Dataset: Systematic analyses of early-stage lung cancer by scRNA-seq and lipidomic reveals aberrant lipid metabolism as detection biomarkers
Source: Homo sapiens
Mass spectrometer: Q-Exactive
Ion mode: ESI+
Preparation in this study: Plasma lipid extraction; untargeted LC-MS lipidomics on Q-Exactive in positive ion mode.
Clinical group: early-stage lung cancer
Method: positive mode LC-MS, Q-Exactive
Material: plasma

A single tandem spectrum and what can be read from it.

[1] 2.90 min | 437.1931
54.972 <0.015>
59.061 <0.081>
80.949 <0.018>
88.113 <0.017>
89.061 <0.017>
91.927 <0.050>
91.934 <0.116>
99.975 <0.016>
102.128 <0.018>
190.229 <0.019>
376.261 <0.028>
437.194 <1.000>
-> Best ion formula, uncertain: C24H30NaO6+. This scan alone may not settle the call.
